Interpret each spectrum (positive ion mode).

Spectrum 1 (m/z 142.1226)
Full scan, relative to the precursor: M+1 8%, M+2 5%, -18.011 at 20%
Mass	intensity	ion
57.0702	10000	C4H9+ (C4H7NO lost)
55.0546	5352	C4H7+ (C4H9NO lost)
142.1227	3767	C8H16NO+ (precursor)
100.0869	3511
100.0505	2415
97.0648	2140	C6H9O+ (C2H7N lost)
60.0446	1388	C2H6NO+ (C6H10 lost)
83.0855	1256	C6H11+ (C2H5NO lost)
98.0965	939	C6H12N+ (C2H4O lost)
118.9673	876
59.0606	720
114.0915	682	C6H12NO+ (C2H4 lost)
72.0808	680	C4H10N+ (C4H6O lost)
69.0700	590	C5H9+ (C3H7NO lost)
Interpretation: Ion formula probably C8H16NO+. tR 528 s.

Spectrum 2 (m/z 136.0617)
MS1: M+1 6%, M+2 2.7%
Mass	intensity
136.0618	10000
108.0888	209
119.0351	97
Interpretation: Ion formula probably C5H6N5+. tR 530 s.

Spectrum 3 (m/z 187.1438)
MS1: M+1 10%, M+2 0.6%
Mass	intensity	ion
187.1441	10000	C9H19N2O2+ (precursor)
58.0654	4768	C3H8N+
141.1512	980
123.1168	782
88.0215	609
112.0757	345	C6H10NO+ (C3H9NO lost)
124.1246	163
83.0855	161
140.1435	153
84.0444	141
112.0882	138
81.0698	113
88.0393	97
Interpretation: Tentatively 2,2,6,6-tetramethyl-4-nitropiperidine, CC1(C)CC([N+](=O)[O-])CC(C)(C)N1 (C9H18N2O2, [M+H]+). tR 525 s.
Structure candidates for C9H18N2O2 [M+H]+, most likely first: 2,2,6,6-tetramethyl-4-nitropiperidine, CC1(C)CC([N+](=O)[O-])CC(C)(C)N1, p=0.62; not listed, p=0.38

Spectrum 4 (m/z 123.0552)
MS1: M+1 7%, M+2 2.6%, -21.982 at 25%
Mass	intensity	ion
123.0553	10000	C6H7N2O+ (precursor)
80.0495	844	C5H6N+ (HNCO lost)
81.0699	396
82.0525	347
96.0443	223	C5H6NO+ (HCN lost)
95.0855	193
67.0544	182	C5H7+ (CN2O lost)
Interpretation: Likely Nicotinamide, NC(=O)c1cccnc1 (C6H6N2O, [M+H]+). tR 528 s.
Structure candidates for C6H6N2O [M+H]+, most likely first: Nicotinamide, NC(=O)c1cccnc1, p=0.86; Isonicotinamide, NC(=O)c1ccncc1, p=0.05; not listed, p=0.09

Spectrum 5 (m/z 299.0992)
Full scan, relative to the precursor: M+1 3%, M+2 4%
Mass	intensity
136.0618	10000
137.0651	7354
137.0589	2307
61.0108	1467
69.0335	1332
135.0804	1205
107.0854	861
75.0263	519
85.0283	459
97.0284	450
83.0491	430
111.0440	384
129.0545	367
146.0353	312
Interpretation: Likely 5'-methylthioadenosine, CSCC1OC(n2cnc3c(N)ncnc32)C(O)C1O (C11H15N5O3S, [M+H]+). What was isolated is the M+1 isotope of that ion. tR 535 s.

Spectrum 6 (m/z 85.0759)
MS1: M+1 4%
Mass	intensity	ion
85.0760	10000	C4H9N2+ (precursor)
58.0654	2015	C3H8N+ (HCN lost)
68.0496	1824	C4H6N+ (NH3 lost)
57.0337	229
67.0249	212
57.9606	198
59.0426	188
55.8959	163
Interpretation: Ion C4H9N2+, likely [M+H]+ of C4H8N2; structure open. tR 531 s.

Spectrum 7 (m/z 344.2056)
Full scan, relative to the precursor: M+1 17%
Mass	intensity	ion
89.0596	10000	C4H9O2+
157.0131	5273	C6H5O5+
139.0025	4319
133.0859	4263	C6H13O3+
135.0804	3347	C9H11O+
140.0059	3140
158.0164	2406
129.0545	2202	C6H9O3+
240.2677	1582
69.0335	1451	C4H5O+
57.0701	1060	C4H9+
95.0855	777	C7H11+
107.0853	487	C8H11+
97.1011	476	C7H13+
Interpretation: Ion C17H30NO6+, likely [M+NH4]+ of C17H26O6; structure open. tR 543 s.

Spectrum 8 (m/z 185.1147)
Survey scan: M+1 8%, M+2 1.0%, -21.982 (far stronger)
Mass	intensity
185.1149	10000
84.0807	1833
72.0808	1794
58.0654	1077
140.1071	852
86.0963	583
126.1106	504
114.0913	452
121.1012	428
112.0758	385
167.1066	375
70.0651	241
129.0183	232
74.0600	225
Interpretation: Small ions: 140.1071 C8H14NO+, 114.0913 C6H12NO+, 112.0758 C6H10NO+. Formula: undetermined. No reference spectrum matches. tR 540 s.

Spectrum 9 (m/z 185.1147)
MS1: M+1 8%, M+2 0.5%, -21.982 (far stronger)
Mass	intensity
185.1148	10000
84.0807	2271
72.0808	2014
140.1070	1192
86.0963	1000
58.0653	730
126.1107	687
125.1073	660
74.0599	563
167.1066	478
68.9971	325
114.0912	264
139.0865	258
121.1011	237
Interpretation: Small ions: 140.1070 C8H14NO+, 139.0865 C7H11N2O+, 125.1073 C7H13N2+, 114.0912 C6H12NO+. Formula: undetermined. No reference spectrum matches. tR 547 s.

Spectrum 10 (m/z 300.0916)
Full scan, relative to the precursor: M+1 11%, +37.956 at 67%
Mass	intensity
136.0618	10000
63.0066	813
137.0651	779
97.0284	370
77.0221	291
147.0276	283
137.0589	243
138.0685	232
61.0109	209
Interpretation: [M+H]+ of C11H15N5O3S; a weak lead is 5'-methylthioadenosine, CSCC1OC(n2cnc3c(N)ncnc32)C(O)C1O or something close to it. What was isolated is the M+2 isotope of that ion. tR 526 s.

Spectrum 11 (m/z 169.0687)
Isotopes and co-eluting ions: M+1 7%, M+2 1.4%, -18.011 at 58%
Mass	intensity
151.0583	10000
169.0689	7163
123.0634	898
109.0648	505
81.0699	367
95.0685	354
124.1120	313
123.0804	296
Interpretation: The ion is C8H10NO3+. What was isolated is the M+1 isotope of that ion. tR 528 s.

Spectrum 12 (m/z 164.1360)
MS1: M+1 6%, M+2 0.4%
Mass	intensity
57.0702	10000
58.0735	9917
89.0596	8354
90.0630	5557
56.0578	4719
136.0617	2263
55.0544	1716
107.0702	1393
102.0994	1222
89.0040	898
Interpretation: Formula: undetermined. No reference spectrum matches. tR 542 s.

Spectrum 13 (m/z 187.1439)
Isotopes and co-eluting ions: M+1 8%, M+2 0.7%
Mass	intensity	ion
187.1441	10000	C9H19N2O2+ (precursor)
58.0654	4792	C3H8N+
88.0216	2542
141.1512	898
123.1169	717
83.0855	634	C6H11+
112.0756	288	C6H10NO+ (C3H9NO lost)
84.0445	242	C4H6NO+
170.1176	189
55.0545	187
124.1247	180
81.0698	176
140.1434	131
Interpretation: Tentatively 2,2,6,6-tetramethyl-4-nitropiperidine, CC1(C)CC([N+](=O)[O-])CC(C)(C)N1 (C9H18N2O2, [M+H]+). tR 548 s.
Structure candidates for C9H18N2O2 [M+H]+, most likely first: 2,2,6,6-tetramethyl-4-nitropiperidine, CC1(C)CC([N+](=O)[O-])CC(C)(C)N1, p=0.60; not listed, p=0.40

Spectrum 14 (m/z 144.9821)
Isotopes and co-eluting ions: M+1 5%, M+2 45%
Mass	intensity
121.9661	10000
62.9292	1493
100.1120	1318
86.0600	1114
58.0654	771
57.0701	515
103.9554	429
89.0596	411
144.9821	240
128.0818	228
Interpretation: Ion formula probably C5H2N2NaS+. The call may need more than this one scan. Much of the strong signal is not assigned to this ion. tR 541 s.

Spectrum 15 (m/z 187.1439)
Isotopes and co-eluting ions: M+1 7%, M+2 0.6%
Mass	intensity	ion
187.1440	10000	C9H19N2O2+ (precursor)
58.0654	4307	C3H8N+
88.0215	2201
141.1511	977
123.1167	819
83.0854	667	C6H11+
112.0756	305	C6H10NO+ (C3H9NO lost)
124.1247	294
84.0442	252	C4H6NO+
81.0698	182	C6H9+
109.1011	170
55.0545	169
140.1433	155
72.0807	136
Interpretation: Tentatively 2,2,6,6-tetramethyl-4-nitropiperidine, CC1(C)CC([N+](=O)[O-])CC(C)(C)N1 (C9H18N2O2, [M+H]+). tR 540 s.
Structure candidates for C9H18N2O2 [M+H]+, most likely first: 2,2,6,6-tetramethyl-4-nitropiperidine, CC1(C)CC([N+](=O)[O-])CC(C)(C)N1, p=0.60; not listed, p=0.40

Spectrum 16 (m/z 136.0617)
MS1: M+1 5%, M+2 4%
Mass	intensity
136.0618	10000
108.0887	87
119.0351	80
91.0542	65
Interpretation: Ion formula probably C5H6N5+. tR 545 s.

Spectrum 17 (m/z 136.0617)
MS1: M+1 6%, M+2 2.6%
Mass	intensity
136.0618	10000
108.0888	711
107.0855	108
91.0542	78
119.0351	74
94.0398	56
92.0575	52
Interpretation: The ion is C5H6N5+. tR 537 s.

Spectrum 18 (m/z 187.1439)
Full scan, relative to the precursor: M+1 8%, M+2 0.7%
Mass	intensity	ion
187.1440	10000	C9H19N2O2+ (precursor)
58.0654	5010	C3H8N+
88.0215	1036
141.1512	958
123.1168	785
112.0756	330	C6H10NO+ (C3H9NO lost)
83.0854	279	C6H11+
124.1247	184
140.1433	152
84.0444	151
170.1174	148
112.0882	145
81.0698	125
55.0545	116
Interpretation: Tentatively 2,2,6,6-tetramethyl-4-nitropiperidine, CC1(C)CC([N+](=O)[O-])CC(C)(C)N1 (C9H18N2O2, [M+H]+). tR 532 s.
Structure candidates for C9H18N2O2 [M+H]+, most likely first: 2,2,6,6-tetramethyl-4-nitropiperidine, CC1(C)CC([N+](=O)[O-])CC(C)(C)N1, p=0.62; not listed, p=0.38

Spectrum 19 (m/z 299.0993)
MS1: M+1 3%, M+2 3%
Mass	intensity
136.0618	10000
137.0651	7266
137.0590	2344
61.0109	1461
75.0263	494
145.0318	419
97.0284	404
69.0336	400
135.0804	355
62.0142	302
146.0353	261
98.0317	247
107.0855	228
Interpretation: Likely 5'-methylthioadenosine, CSCC1OC(n2cnc3c(N)ncnc32)C(O)C1O (C11H15N5O3S, [M+H]+). Class: 5'-deoxyribonucleosides. What was isolated is the M+1 isotope of that ion. tR 527 s.

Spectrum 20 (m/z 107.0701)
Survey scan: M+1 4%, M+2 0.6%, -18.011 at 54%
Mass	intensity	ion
89.0596	10000	C4H9O2+ (H2O lost)
63.0442	670	C2H7O2+ (C2H4O lost)
91.0541	655
105.0700	371
94.9666	354
90.1138	295
56.9467	251
Interpretation: [M+H]+ of C4H10O3; a weak lead is Diethylene glycol, OCCOCCO or something close to it. tR 525 s.
Structure candidates for C4H10O3 [M+H]+, most likely first: Diethylene glycol, OCCOCCO, p=0.47; not listed, p=0.53

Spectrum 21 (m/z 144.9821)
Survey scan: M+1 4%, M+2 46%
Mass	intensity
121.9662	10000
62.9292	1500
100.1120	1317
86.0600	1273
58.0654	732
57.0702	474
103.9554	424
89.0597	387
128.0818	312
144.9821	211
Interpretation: Formula: undetermined. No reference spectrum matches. tR 533 s.

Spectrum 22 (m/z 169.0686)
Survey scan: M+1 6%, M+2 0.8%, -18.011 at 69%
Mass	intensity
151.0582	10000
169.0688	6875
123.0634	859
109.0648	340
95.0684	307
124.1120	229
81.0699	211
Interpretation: The ion is C8H10NO3+. What was isolated is the M+1 isotope of that ion. tR 538 s.

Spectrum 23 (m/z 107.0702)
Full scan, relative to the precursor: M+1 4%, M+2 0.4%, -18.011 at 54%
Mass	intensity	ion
89.0597	10000	C4H9O2+ (H2O lost)
91.0542	2170
63.0442	1660	C2H7O2+ (C2H4O lost)
107.0705	520	C4H11O3+ (precursor)
105.0699	472
79.0541	410
91.0953	308
69.0237	279
52.9782	245
Interpretation: [M+H]+ of C4H10O3; a weak lead is Diethylene glycol, OCCOCCO or something close to it. tR 539 s.
Structure candidates for C4H10O3 [M+H]+, most likely first: Diethylene glycol, OCCOCCO, p=0.47; not listed, p=0.53

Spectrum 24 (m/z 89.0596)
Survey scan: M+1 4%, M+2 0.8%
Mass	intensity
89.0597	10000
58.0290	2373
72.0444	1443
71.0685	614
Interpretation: Ion formula probably C4H9O2+. This ion alone may not settle the call. tR 541 s.

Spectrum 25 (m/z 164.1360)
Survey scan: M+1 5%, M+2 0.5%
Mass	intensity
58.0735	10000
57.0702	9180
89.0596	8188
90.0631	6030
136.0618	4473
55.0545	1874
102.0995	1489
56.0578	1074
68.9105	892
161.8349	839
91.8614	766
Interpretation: Formula: undetermined. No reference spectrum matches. tR 534 s.

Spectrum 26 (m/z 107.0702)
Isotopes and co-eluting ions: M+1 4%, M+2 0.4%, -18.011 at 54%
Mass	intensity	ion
89.0597	10000	C4H9O2+ (H2O lost)
107.0703	522	C4H11O3+ (precursor)
63.0442	472	C2H7O2+ (C2H4O lost)
91.0541	372
79.0542	217
Interpretation: [M+H]+ of C4H10O3; a weak lead is Diethylene glycol, OCCOCCO or something close to it. tR 546 s.
Structure candidates for C4H10O3 [M+H]+, most likely first: Diethylene glycol, OCCOCCO, p=0.47; not listed, p=0.53

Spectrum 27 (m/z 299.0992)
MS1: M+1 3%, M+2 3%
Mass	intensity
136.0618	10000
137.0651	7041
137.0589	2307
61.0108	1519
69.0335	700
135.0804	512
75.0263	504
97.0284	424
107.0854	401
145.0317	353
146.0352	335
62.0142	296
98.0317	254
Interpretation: Likely 5'-methylthioadenosine, CSCC1OC(n2cnc3c(N)ncnc32)C(O)C1O (C11H15N5O3S, [M+H]+). What was isolated is the M+1 isotope of that ion. tR 542 s.

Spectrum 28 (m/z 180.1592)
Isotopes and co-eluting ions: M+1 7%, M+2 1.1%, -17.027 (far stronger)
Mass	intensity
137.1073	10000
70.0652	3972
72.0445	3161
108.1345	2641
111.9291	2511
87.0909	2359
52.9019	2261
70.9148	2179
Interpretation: Formula: undetermined. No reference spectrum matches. tR 535 s.

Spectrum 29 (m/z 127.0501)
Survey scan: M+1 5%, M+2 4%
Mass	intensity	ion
127.0502	10000	C5H7N2O2+ (precursor)
110.0237	2024	C5H4NO2+ (NH3 lost)
84.0808	1141
84.0444	647	C4H6NO+ (HNCO lost)
109.0397	577	C5H5N2O+ (H2O lost)
58.0654	139
56.0498	135	C3H6N+ (C2HNO2 lost)
82.0287	124	C4H4NO+ (CH3NO lost)
81.0699	119
54.0341	99	C3H4N+ (C2H3NO2 lost)
82.0651	83
109.0761	70
81.0447	70
57.0701	68
Interpretation: Tentatively Thymine, Cc1cnc(O)nc1O (C5H6N2O2, [M+H]+). Class: Diazines. tR 547 s.
Structure candidates for C5H6N2O2 [M+H]+, most likely first: Thymine, Cc1cnc(O)nc1O, p=0.61; 5-methyl-1,2-dihydropyridazine-3,4-dione, Cc1c[nH][nH]c(=O)c1=O, p=0.12; not listed, p=0.27

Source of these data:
Source: Mus musculus
Instrument: Thermo Exactive Plus Orbitrap
Time: 9 h
Treatment: cystine starvation plus LPS
Genotype: wild type
Material: bone marrow-derived macrophages
Method: HILIC, positive mode
This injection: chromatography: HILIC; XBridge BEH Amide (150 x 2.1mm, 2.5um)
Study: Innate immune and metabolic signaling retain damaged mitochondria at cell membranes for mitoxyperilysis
